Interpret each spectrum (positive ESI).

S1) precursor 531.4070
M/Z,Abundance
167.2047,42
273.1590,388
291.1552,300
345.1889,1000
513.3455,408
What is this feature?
Ion formula probably C30H59O5S+. This scan alone may not settle the call. Much of the strong signal is not assigned to this ion. Eluted at 984 s.

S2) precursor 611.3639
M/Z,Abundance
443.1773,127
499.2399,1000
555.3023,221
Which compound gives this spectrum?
Ion formula probably C40H52O3P+. (p = 0.66). Eluted at 988 s.
Fragment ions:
- 555.3023: C36H44O3P+ loss of C4H8
- 499.2399: C32H36O3P+ loss of C8H16
- 443.1773: C28H28O3P+ loss of C12H24
Possible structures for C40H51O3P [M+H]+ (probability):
- CC(C)(C)c1ccc(OP(Oc2ccc(-c3ccccc3)cc2)Oc2ccc(C(C)(C)C)cc2C(C)(C)C)c(C(C)(C)C)c1 (in silico), p=0.10
- something else, p=0.90

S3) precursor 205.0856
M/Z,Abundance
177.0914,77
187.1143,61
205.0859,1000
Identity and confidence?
Ion formula probably C12H13O3+. This scan alone may not settle the call. (p = 0.85). Eluted at 995 s.
Fragment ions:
- 205.0859: precursor
- 177.0914: C11H13O2+ loss of CO
Possible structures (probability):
- 7,8-dihydroxy-3,5,7-trimethyl-8H-isochromen-6-one, CC1=CC2=C(C)C(=O)C(C)(O)C(O)C2=CO1 as [M+H-H2O]+, p=0.07
- 1-(6-hydroxy-3,7-dimethyl-1-benzofuran-5-yl)ethanone, CC(=O)c1cc2c(C)coc2c(C)c1O as [M+H]+, p=0.03
- 2-prop-2-enyl-4-oxatricyclo[5.2.1.02,6]dec-8-ene-3,5-dione, C=CCC12C(=O)OC(=O)C1C1C=CC2C1 as [M+H]+, p=0.03
- something else, p=0.87

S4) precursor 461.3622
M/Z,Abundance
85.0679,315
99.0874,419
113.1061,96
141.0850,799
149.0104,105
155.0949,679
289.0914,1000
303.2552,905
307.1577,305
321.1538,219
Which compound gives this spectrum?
The ion is C29H49O4+. This scan alone may not settle the call. Much of the strong signal is not assigned to this ion. Eluted at 1000 s.

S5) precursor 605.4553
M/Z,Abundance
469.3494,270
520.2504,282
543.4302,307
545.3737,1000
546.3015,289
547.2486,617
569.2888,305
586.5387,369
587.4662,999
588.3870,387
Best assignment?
Ion formula probably C40H61O4+. This scan alone may not settle the call. Eluted at 1004 s.

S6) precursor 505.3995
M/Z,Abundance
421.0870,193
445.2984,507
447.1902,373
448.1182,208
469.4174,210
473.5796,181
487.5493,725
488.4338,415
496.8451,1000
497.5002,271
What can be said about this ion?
Ion formula probably C30H53N2O4+. This scan alone may not settle the call. Much of the strong signal is not assigned to this ion. Eluted at 1004 s.

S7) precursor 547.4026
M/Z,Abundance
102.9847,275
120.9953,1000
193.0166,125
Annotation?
Ion formula probably C30H59O6S+. (p = 0.88). Eluted at 1007 s.
Fragment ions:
- 193.0166: C6H9O5S+
- 120.9953: C3H5O3S+
- 102.9847: C3H3O2S+

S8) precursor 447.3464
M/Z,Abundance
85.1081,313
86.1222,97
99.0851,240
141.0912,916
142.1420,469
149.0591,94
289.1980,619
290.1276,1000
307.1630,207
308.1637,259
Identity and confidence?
Ion formula probably C28H47O4+. Much of the strong signal is not assigned to this ion. Eluted at 1011 s.

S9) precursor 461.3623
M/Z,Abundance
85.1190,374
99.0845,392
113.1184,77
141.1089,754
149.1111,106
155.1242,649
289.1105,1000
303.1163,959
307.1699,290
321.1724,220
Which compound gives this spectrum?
The ion is C29H49O4+. This scan alone may not settle the call. Much of the strong signal is not assigned to this ion. Eluted at 1011 s.

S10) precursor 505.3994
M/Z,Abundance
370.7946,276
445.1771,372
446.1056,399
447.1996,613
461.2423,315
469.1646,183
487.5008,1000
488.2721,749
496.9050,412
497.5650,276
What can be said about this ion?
Ion formula probably C30H53N2O4+. This scan alone may not settle the call. Much of the strong signal is not assigned to this ion. Eluted at 1013 s.

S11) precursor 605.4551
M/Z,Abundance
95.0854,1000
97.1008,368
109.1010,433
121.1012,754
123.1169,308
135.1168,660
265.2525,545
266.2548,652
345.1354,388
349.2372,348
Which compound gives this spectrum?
Ion formula probably C40H61O4+. This scan alone may not settle the call. (p = 0.80). Eluted at 1015 s.
Fragment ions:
- 349.2372: C21H33O4+
- 265.2525: C18H33O+
- 135.1168: C10H15+
- 123.1169: C9H15+
- 121.1012: C9H13+
- 109.1010: C8H13+
- 97.1008: C7H13+
- 95.0854: C7H11+

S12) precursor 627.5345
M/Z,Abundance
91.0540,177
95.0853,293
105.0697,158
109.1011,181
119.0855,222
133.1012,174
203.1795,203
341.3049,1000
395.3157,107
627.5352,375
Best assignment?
Ion formula probably C41H71O4+. Eluted at 1018 s.
Fragment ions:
- 627.5352: precursor
- 395.3157: C24H43O4+
- 341.3049: C21H41O3+
- 203.1795: C15H23+
- 133.1012: C10H13+
- 119.0855: C9H11+
- 109.1011: C8H13+
- 105.0697: C8H9+
- 95.0853: C7H11+
- 91.0540: C7H7+

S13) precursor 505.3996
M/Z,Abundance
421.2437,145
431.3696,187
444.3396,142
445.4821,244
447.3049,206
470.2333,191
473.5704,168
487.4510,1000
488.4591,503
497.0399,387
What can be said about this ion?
Ion formula probably C30H53N2O4+. This scan alone may not settle the call. Much of the strong signal is not assigned to this ion. Eluted at 1022 s.

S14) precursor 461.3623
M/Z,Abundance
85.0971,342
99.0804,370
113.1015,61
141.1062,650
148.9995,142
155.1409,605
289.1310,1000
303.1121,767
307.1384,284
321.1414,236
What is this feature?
Ion formula probably C29H49O4+. This scan alone may not settle the call. Much of the strong signal is not assigned to this ion. Eluted at 1023 s.

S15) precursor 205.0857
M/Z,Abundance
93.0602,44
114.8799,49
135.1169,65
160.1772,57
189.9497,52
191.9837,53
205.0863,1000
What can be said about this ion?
Ion formula probably C12H13O3+. This scan alone may not settle the call. Eluted at 1024 s.

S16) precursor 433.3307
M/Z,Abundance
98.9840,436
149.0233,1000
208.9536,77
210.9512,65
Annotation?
Ion formula probably C27H45O4+. (p = 0.58). Eluted at 1031 s.
Fragment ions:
- 149.0233: C8H5O3+
Possible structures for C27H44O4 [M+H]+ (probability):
- 2-O-decyl 1-O-nonyl benzene-1,2-dicarboxylate, CCCCCCCCCCOC(=O)c1ccccc1C(=O)OCCCCCCCCC, p=0.16
- something else, p=0.84

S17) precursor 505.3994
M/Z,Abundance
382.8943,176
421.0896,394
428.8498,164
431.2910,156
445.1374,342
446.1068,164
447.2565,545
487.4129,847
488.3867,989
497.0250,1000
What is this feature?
Ion formula probably C30H53N2O4+. This scan alone may not settle the call. Much of the strong signal is not assigned to this ion. Eluted at 1034 s.

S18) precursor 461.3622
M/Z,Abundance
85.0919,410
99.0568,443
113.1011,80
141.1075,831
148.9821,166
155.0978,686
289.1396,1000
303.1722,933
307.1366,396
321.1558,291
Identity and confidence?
Ion formula probably C29H49O4+. This scan alone may not settle the call. Much of the strong signal is not assigned to this ion. Eluted at 1035 s.

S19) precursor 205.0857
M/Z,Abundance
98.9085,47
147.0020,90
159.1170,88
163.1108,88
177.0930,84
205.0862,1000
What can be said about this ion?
Ion formula probably C12H13O3+. This scan alone may not settle the call. Eluted at 1035 s.

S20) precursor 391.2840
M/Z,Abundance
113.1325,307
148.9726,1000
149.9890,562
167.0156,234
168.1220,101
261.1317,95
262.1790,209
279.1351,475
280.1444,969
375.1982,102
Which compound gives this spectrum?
Ion formula probably C24H39O4+. Much of the strong signal is not assigned to this ion. Eluted at 1039 s.

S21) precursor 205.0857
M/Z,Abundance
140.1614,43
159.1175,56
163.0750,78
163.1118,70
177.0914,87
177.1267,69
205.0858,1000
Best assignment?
Ion formula probably C12H13O3+. This scan alone may not settle the call. Eluted at 1046 s.

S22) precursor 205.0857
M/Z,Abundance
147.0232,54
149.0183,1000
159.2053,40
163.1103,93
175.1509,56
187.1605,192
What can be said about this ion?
The ion is C12H13O3+. This scan alone may not settle the call. Much of the strong signal is not assigned to this ion. Eluted at 1047 s.

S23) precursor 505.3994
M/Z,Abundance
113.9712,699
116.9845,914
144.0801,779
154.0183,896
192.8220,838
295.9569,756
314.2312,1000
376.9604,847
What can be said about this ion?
Ion formula probably C30H53N2O4+. This scan alone may not settle the call. Eluted at 1057 s.

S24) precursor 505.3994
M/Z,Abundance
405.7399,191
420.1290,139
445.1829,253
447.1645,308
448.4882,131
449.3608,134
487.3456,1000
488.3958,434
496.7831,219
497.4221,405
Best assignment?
Ion formula probably C30H53N2O4+. This scan alone may not settle the call. Eluted at 1058 s.

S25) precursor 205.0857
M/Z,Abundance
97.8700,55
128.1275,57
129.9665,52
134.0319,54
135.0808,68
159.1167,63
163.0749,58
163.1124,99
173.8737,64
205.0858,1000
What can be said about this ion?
Ion formula probably C12H13O3+. Eluted at 1058 s.

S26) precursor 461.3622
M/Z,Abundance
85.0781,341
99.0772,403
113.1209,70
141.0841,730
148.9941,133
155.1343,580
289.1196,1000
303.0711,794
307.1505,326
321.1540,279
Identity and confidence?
The ion is C29H49O4+. This scan alone may not settle the call. Much of the strong signal is not assigned to this ion. Eluted at 1059 s.

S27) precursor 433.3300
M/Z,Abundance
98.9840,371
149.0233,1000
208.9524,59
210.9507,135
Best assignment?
Ion formula probably C27H45O4+. (p = 0.58). Eluted at 1061 s.
Fragment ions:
- 149.0233: C8H5O3+
Possible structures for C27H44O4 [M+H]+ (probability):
- 2-O-decyl 1-O-nonyl benzene-1,2-dicarboxylate, CCCCCCCCCCOC(=O)c1ccccc1C(=O)OCCCCCCCCC, p=0.16
- something else, p=0.84

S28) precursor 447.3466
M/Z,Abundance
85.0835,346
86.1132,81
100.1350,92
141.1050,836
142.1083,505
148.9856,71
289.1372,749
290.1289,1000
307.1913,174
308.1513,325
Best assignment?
Ion formula probably C28H47O4+. Much of the strong signal is not assigned to this ion. Eluted at 1066 s.

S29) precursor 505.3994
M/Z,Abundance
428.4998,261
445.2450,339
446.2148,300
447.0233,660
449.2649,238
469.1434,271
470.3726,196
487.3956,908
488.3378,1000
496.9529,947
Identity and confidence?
Ion formula probably C30H53N2O4+. This scan alone may not settle the call. Much of the strong signal is not assigned to this ion. Eluted at 1070 s.

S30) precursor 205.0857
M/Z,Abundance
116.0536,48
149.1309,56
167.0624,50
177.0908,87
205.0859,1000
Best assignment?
Ion formula probably C12H13O3+. Eluted at 1070 s.

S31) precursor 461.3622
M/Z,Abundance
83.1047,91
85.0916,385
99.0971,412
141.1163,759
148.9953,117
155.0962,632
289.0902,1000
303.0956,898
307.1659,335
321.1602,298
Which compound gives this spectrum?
The ion is C29H49O4+. This scan alone may not settle the call. Much of the strong signal is not assigned to this ion. Eluted at 1072 s.

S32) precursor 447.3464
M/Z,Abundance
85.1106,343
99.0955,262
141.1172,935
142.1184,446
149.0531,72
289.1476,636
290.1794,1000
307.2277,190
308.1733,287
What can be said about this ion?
Ion formula probably C28H47O4+. Much of the strong signal is not assigned to this ion. Eluted at 1078 s.

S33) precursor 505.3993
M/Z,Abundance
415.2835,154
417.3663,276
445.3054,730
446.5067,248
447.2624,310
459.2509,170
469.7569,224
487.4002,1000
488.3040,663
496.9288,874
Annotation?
Ion formula probably C30H53N2O4+. This scan alone may not settle the call. Much of the strong signal is not assigned to this ion. Eluted at 1082 s.

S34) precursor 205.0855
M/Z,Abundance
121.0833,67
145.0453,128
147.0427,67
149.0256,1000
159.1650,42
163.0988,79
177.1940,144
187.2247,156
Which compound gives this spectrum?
Ion formula probably C12H13O3+. This scan alone may not settle the call. Much of the strong signal is not assigned to this ion. Eluted at 1089 s.

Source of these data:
Mass spectrometer: LTQ Velos ETD
Method: LC-MS/MS lipidomics, positive mode
Run type: pooled QC
Dataset: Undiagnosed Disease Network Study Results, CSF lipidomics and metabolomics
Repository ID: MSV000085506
